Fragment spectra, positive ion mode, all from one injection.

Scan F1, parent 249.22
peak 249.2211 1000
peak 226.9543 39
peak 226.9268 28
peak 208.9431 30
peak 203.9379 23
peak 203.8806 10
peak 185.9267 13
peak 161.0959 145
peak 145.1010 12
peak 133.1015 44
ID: Low-mass fragments fit 133.1015 C10H13+. tR 234 s.

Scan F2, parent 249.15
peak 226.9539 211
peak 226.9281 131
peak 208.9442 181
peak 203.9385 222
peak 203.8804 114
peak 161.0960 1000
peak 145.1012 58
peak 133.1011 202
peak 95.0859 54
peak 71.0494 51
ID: Low-mass fragments fit 161.0960 C11H13O+, 145.1012 C11H13+, 133.1011 C10H13+, 95.0859 C7H11+, 71.0494 C4H7O+. tR 234 s.

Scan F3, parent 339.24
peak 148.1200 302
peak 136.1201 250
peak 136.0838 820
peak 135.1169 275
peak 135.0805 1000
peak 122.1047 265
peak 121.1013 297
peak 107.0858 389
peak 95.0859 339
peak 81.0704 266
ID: Low-mass fragments fit 135.1169 C10H15+, 135.0805 C9H11O+, 121.1013 C9H13+, 107.0858 C8H11+, 95.0859 C7H11+, 81.0704 C6H9+. tR 229 s.

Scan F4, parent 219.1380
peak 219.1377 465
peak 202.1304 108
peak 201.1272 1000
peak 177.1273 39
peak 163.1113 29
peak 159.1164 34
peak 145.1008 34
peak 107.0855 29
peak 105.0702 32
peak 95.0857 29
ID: Not annotated. tR 238 s.

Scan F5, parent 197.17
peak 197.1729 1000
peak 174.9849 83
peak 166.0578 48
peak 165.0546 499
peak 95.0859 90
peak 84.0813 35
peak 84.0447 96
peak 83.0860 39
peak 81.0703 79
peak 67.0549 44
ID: No confident match or formula. tR 231 s.

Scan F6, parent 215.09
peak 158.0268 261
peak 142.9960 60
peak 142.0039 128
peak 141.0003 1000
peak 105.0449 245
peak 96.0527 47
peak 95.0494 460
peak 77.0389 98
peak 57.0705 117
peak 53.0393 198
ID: Low-mass fragments fit 105.0449 C6H5N2+, 95.0494 C6H7O+, 77.0389 C6H5+. tR 236 s.

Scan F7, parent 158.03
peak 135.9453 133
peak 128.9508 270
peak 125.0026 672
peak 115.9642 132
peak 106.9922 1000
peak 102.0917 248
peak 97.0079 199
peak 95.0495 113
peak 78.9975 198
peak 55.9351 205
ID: Unknown. tR 235 s.

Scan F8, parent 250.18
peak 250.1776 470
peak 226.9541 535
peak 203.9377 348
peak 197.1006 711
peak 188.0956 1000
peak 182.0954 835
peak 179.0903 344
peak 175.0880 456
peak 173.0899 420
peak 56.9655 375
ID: Unknown. tR 232 s.

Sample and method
Species: Euphorbiaceae
Acquired on: Q-Exactive Plus
Preparation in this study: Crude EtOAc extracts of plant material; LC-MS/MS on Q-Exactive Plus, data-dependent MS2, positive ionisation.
Sample metadata: method: Q-Exactive Plus, ddMS2, positive mode; material: plant crude extract; extract: ethyl acetate; setting: New Caledonia
Title: New Caledonian Euphorbiaceae part2
